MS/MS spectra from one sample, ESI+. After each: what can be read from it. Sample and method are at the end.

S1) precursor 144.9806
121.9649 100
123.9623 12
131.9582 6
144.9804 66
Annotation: Reads as inorganic or metal-containing ion. Eluted at 14.6 min.

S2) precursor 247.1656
121.0979 6
124.0855 100 C6H10N3+ loss of C6H9N3
148.0822 9
164.1091 6
165.1106 9
166.1087 7 C7H12N5+ loss of C5H7N
188.1119 6
189.1120 6 C10H13N4+ loss of C2H6N2
206.1355 15
247.1630 40 C12H19N6+ precursor
Annotation: Best ion formula, uncertain: C12H19N6+. A better scan would help confirm this. Eluted at 14.6 min.

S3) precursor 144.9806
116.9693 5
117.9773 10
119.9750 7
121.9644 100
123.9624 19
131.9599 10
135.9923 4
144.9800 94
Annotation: Reads as inorganic or metal-containing ion. Eluted at 14.6 min.

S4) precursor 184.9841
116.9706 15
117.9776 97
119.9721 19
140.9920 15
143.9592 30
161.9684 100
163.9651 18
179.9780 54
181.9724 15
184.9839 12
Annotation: Reads as inorganic or metal-containing ion. Eluted at 14.6 min.

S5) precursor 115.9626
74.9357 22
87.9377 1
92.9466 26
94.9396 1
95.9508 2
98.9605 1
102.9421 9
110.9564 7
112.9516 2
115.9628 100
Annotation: Reads as inorganic or metal-containing ion. Eluted at 14.6 min.

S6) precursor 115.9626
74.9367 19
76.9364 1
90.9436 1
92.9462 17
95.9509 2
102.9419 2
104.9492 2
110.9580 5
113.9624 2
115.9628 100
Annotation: Reads as inorganic or metal-containing ion. A better scan would help confirm this. Eluted at 14.7 min.

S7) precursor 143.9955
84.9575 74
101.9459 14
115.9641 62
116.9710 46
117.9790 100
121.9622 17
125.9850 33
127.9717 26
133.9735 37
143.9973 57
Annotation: Reads as inorganic or metal-containing ion. Eluted at 14.7 min.

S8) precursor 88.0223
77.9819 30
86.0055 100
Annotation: The ion is C3H6NS+. A better scan would help confirm this. Eluted at 14.7 min.

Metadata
Organism or sample type: Citrus sinensis
Acquired on: maXis 4G
Preparation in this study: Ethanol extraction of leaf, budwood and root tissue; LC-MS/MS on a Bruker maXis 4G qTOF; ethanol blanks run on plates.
Extract: ethanol
Health: Survivor
Setting: orchard grove
Genotype: rootstock Sour Orange
Strain: Parson Brown scion
Disease rating: 2.5
Material: Budwood
Title: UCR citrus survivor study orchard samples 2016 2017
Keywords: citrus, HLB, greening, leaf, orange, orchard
